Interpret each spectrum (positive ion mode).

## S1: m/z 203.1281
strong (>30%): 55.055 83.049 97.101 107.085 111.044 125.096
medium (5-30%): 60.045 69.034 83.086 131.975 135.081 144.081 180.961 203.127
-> Small ions: 144.081 C10H10N+, 125.096 C8H13O+, 97.101 C7H13+, 83.086 C6H11+, 83.049 C5H7O+, 69.034 C4H5O+, 55.055 C4H7+. It comes off at 8.8 min.

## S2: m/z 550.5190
strong (>30%): 262.253 [C18H32N+] 276.268 [C19H34N+]
medium (5-30%): 94.065 [C6H8N+] 121.101 250.253 [C17H32N+] 264.269 [C18H34N+] 280.264 [C18H34NO+] 294.279 [C19H36NO+] 532.511 [C35H66NO2+ (loss of H2O)]
weak (<5%): 79.055 [C6H7+] 81.070 [C6H9+] 93.070 [C7H9+] 95.086 [C7H11+] 262.225
-> C35H68NO3+; most likely C35H67NO3 as [M+H]+. No structure assigned. (p = 0.97). It comes off at 7.1 min.

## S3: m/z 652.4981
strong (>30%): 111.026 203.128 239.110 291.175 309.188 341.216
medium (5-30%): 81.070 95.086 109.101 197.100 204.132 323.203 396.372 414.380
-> Small ions: 109.101 C8H13+, 95.086 C7H11+, 81.070 C6H9+. It comes off at 6.8 min.

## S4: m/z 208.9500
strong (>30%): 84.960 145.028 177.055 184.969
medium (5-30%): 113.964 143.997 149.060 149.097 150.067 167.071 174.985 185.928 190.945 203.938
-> Not annotated. It comes off at 8.7 min.

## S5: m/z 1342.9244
strong (>30%): 439.203 495.266 551.329 607.392 663.454
medium (5-30%): 57.070 [C4H9+ (piece *C(C)(C)C)] 383.141 496.269
weak (<5%): 151.062 327.078 440.207 552.331 608.396 664.459
-> [2M+NH4]+ of C42H63O4P, probably Tris(2,4-di-tert-butylphenyl)phosphate, CC(C)(C)c1ccc(OP(=O)(Oc2ccc(C(C)(C)C)cc2C(C)(C)C)Oc2ccc(C(C)(C)C)cc2C(C)(C)C)c(C(C)(C)C)c1. Class: Organic phosphoric acids and derivatives. Another ion of the same compound would help confirm this. (p = 0.77). It comes off at 7.5 min.

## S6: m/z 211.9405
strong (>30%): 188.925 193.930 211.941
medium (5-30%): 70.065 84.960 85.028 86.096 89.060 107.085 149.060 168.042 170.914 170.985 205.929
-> Precursor loses H2O to 193.930. It comes off at 9.1 min.

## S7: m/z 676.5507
strong (>30%): 81.070 [C6H9+] 83.086 [C6H11+] 95.086 [C7H11+] 109.101 [C8H13+] 147.044 [C9H7O2+]
medium (5-30%): 57.070 [C4H9+] 67.055 [C5H7+] 69.070 [C5H9+] 97.101 [C7H13+] 111.117 [C8H15+] 123.117 [C9H15+] 239.238 [C16H31O+] 257.247 [C16H33O2+] 670.974
-> Best ion formula, uncertain: C41H74NO6+. (p = 0.61). It comes off at 6.8 min.

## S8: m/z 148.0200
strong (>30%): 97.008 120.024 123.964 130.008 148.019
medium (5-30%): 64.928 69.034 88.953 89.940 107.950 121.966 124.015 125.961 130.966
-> Small ions: 69.034 C4H5O+. It comes off at 8.6 min.

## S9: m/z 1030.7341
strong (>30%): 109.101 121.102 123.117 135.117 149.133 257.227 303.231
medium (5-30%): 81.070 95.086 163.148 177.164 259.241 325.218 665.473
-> Small ions: 163.148 C12H19+, 149.133 C11H17+, 123.117 C9H15+, 109.101 C8H13+, 95.086 C7H11+, 81.070 C6H9+. It comes off at 7.0 min.

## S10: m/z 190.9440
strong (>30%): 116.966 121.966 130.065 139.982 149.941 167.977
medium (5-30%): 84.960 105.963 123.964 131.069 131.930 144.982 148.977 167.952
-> Likely inorganic or metal-containing ion. (p = 0.80). It comes off at 8.7 min.

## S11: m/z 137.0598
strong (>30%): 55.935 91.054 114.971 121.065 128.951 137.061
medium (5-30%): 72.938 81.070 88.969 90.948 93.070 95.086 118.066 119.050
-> C8H9O2+; most likely C8H8O2 as [M+H]+. No structure assigned. It comes off at 8.9 min.

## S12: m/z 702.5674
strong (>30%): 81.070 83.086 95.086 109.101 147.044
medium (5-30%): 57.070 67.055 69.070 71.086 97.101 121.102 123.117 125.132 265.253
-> Small ions: 125.132 C9H17+, 123.117 C9H15+, 109.101 C8H13+, 97.101 C7H13+, 95.086 C7H11+, 83.086 C6H11+, 81.070 C6H9+, 71.086 C5H11+, 69.070 C5H9+, 67.055 C5H7+, 57.070 C4H9+. It comes off at 6.8 min.

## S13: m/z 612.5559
strong (>30%): 299.258 [C18H35O3+]
medium (5-30%): 57.070 [C4H9+] 69.070 [C5H9+] 71.086 [C5H11+] 81.070 [C6H9+] 83.086 [C6H11+] 95.085 [C7H11+] 97.101 [C7H13+] 111.117 [C8H15+] 123.117 [C9H15+] 141.127 [C9H17O+] 245.226 [C18H29+] 253.253 [C17H33O+] 263.237 [C18H31O+]
-> C37H74NO5+; most likely C37H70O5 as [M+NH4]+. No structure assigned. (p = 0.97). It comes off at 7.5 min.

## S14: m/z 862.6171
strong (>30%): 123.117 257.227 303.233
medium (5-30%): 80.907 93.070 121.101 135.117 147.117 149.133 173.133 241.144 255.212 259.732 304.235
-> Small ions: 173.133 C13H17+, 149.133 C11H17+, 123.117 C9H15+, 93.070 C7H9+. It comes off at 6.9 min.

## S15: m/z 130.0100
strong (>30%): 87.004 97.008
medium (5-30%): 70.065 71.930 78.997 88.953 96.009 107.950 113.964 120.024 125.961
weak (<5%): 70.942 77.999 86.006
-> Precursor loses HNCO to 87.004. It comes off at 9.0 min.

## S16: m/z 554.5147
strong (>30%): 250.254 [C17H32N+] 278.284 [C19H36N+]
medium (5-30%): 57.070 [C4H9+] 67.054 [C5H7+] 81.070 [C6H9+] 83.086 [C6H11+] 95.085 [C7H11+] 107.086 [C8H11+] 109.102 [C8H13+] 135.117 264.268 [C18H34N+] 266.283 [C18H36N+] 518.492 [C34H64NO2+ (loss of 2 H2O)] 536.504 [C34H66NO3+ (loss of H2O)]
-> C34H68NO4+; most likely C34H67NO4 as [M+H]+. No structure assigned. (p = 0.99). It comes off at 6.8 min.

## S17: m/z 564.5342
strong (>30%): 276.268 [C19H34N+]
medium (5-30%): 94.065 [C6H8N+] 95.086 [C7H11+] 96.081 [C6H10N+] 264.268 [C18H34N+] 270.279 [C17H36NO+] 277.272 281.295 282.278 [C18H36NO+] 294.279 [C19H36NO+] 310.310 [C20H40NO+] 546.523 [C36H68NO2+ (loss of H2O)]
weak (<5%): 81.070 [C6H9+] 278.285 [C19H36N+]
-> Tentatively the lipid Cer 36:2;O2 (C36H69NO3, [M+H]+). (p = 0.55). It comes off at 7.3 min.

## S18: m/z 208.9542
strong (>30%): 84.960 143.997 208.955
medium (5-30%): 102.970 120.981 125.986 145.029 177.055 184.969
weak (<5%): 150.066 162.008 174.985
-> Likely inorganic or metal-containing ion. (p = 0.80). It comes off at 8.5 min.

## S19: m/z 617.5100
strong (>30%): 321.240 [C18H34NaO3+] 617.512 [C37H70NaO5+ (precursor)]
medium (5-30%): 363.033
weak (<5%): 54.912 62.974 115.112 [C7H15O+] 225.230 315.123
-> Best ion formula, uncertain: C37H70NaO5+. It comes off at 7.5 min.

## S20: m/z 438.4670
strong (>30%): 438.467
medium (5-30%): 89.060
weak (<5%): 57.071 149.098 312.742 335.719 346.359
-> Small ions: 89.060 C4H9O2+, 57.071 C4H9+. It comes off at 7.7 min.

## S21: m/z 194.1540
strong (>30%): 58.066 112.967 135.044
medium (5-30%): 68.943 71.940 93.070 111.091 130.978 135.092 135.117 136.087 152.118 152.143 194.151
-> Best ion formula, uncertain: C12H20NO+. It comes off at 8.2 min.

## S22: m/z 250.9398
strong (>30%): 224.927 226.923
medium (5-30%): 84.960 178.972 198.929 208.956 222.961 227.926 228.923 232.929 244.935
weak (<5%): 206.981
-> Likely inorganic or metal-containing ion. (p = 0.80). It comes off at 8.6 min.

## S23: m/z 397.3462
strong (>30%): 397.346 [C28H45O+ (precursor)]
medium (5-30%): 57.070 [C4H9+] 69.070 [C5H9+] 71.086 [C5H11+] 81.070 [C6H9+] 95.086 [C7H11+] 97.065 [C6H9O+] 107.085 [C8H11+] 109.101 [C8H13+] 135.117 161.096 [C11H13O+] 163.148 [C12H19+] 175.112 [C12H15O+] 261.257 [C19H33+]
-> C28H45O+; most likely C28H44O as [M+H]+. No structure assigned. (p = 0.73). It comes off at 6.8 min.
Chance of each structure for C28H44O [M+H]+: 0.10 campesta-3,5-dien-7-one, CC(C)C(C)CCC(C)C1CCC2C3C(=O)C=C4C=CCCC4(C)C3CCC12C | 0.90 none of these

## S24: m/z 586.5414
strong (>30%): 69.070 [C5H9+] 81.070 [C6H9+] 83.086 [C6H11+] 95.086 [C7H11+] 97.101 [C7H13+] 109.101 [C8H13+] 121.101 135.117 265.252 [C18H33O+] 519.477 [C34H63O3+ (loss of CH9NO2)]
medium (5-30%): 57.070 [C4H9+] 67.055 [C5H7+] 149.133 [C11H17+] 247.242 [C18H31+]
-> Best ion formula, uncertain: C35H72NO5+. (p = 0.57). It comes off at 7.1 min.

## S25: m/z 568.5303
strong (>30%): 60.045 [C2H6NO+] 81.070 [C6H9+] 95.086 [C7H11+] 306.314 [C21H40N+] 550.518 [C35H68NO3+ (loss of H2O)]
medium (5-30%): 67.055 [C5H7+] 69.070 [C5H9+] 83.086 [C6H11+] 97.102 [C7H13+] 109.102 [C8H13+] 121.101 244.228 [C14H30NO2+] 324.327 [C21H42NO+] 532.510 [C35H66NO2+ (loss of 2 H2O)]
-> Tentatively the lipid Cer 35:1;O3 (C35H69NO4, [M+H]+). (p = 0.55). It comes off at 6.9 min.

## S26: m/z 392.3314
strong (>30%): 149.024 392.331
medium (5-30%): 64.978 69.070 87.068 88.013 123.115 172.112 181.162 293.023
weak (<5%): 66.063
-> Small ions: 172.112 C12H14N+, 69.070 C5H9+. It comes off at 8.1 min.

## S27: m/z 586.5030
strong (>30%): 81.070 [C6H9+] 95.085 [C7H11+] 205.195 [C15H25+] 223.206 [C15H27O+] 301.237 [C17H33O4+]
medium (5-30%): 67.055 [C5H7+] 83.086 [C6H11+] 97.101 [C7H13+] 107.085 [C8H11+] 109.101 [C8H13+] 121.101 123.116 [C9H15+] 135.117 149.133 [C11H17+]
-> Best ion formula, uncertain: C34H68NO6+. (p = 0.80). It comes off at 6.9 min.

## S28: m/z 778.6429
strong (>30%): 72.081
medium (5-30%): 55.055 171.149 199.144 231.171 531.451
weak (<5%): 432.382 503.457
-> Small ions: 72.081 C4H10N+, 55.055 C4H7+. It comes off at 6.8 min.

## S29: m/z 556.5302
strong (>30%): 60.045 [C2H6NO+] 264.268 [C18H34N+] 282.279 [C18H36NO+] 300.289 [C18H38NO2+] 538.521 [C34H68NO3+ (loss of H2O)]
medium (5-30%): 57.070 [C4H9+] 69.070 [C5H9+] 71.086 [C5H11+] 81.070 [C6H9+] 85.101 [C6H13+] 95.086 [C7H11+] 109.101 [C8H13+] 256.264 [C16H34NO+] 318.300 [C18H40NO3+]
-> Tentatively the lipid Cer 34:0;O3 (C34H69NO4, [M+H]+). (p = 0.70). It comes off at 7.0 min.

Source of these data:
Source given for the study: environmental samples
Acquired on: Q Exactive
Preparation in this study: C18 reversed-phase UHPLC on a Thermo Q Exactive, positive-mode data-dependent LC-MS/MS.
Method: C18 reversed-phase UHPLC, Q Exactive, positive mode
Title: EMP 500 Metabolomics
Tags: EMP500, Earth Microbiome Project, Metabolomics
